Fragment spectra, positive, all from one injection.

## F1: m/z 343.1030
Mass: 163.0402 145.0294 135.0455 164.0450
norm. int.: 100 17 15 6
label: [C9H7O3+] [C9H5O2+] [C8H7O2+] -
Result: [M+H]+ of C15H18O9; a weak lead is Caffeic acid hexoside, O=C(C=Cc1ccc(O)c(O)c1)OC1OC(CO)C(O)C(O)C1O or something close to it. Class: Cinnamic acids and derivatives. Observed at 105 s.
Structure candidates for C15H18O9 [M+H]+, most likely first: Caffeic acid hexoside, O=C(C=Cc1ccc(O)c(O)c1)OC1OC(CO)C(O)C(O)C1O: 0.60; Caffeic acid 3-glucoside, O=C(O)C=Cc1ccc(O)c(OC2OC(CO)C(O)C(O)C2O)c1: 0.04; something else: 0.36

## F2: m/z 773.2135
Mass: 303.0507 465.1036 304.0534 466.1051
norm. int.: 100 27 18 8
label: [C15H11O7+] [C21H21O12+] - -
Result: [M+H]+ of C33H40O21; a weak lead is CC1OC(OCC2OC(Oc3cc(O)c4c(=O)c(OC5OC(CO)C(O)C(O)C5O)c(-c5ccc(O)c(O)c5)oc4c3)C(O)C(O)C2O)C(O)C(O)C1O or something close to it. Class: Flavonoids. Observed at 187 s.

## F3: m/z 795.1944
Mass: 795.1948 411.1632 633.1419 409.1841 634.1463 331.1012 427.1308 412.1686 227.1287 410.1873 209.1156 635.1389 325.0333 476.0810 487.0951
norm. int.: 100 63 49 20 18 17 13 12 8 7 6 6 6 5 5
label: [C33H40NaO21+ (precursor)] - [C27H30NaO16+] - - [C12H20NaO9+] - - [C12H19O4+] - [C10H18NaO3+] - [C15H10NaO7+] - -
Result: [M+Na]+ of C33H40O21; probably quercetin 3-rutinoside-7-galactoside, CC1OC(OCC2OC(Oc3c(-c4ccc(O)c(O)c4)oc4cc(OC5OC(CO)C(O)C(O)C5O)cc(O)c4c3=O)C(O)C(O)C2O)C(O)C(O)C1O or a near isomer. Class: Flavonoids. A better scan would help confirm this. Observed at 188 s.
Structure candidates for C33H40O21 [M+Na]+, most likely first: CC1OC(OCC2OC(Oc3cc4c(=O)cc(OC5OC(CO)C(O)C(O)C5O)cc-4oc3-c3cc(O)c(O)c(O)c3)C(O)C(O)C2O)C(O)C(O)C1O: 0.06; quercetin 3-rutinoside-7-galactoside, CC1OC(OCC2OC(Oc3c(-c4ccc(O)c(O)c4)oc4cc(OC5OC(CO)C(O)C(O)C5O)cc(O)c4c3=O)C(O)C(O)C2O)C(O)C(O)C1O: 0.04; something else: 0.90

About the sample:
Source given for the study: food metagenome
Mass spectrometer: maXis
Run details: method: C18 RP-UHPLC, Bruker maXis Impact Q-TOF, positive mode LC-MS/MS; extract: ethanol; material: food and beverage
Dataset: Global Foodomics dataset 3500
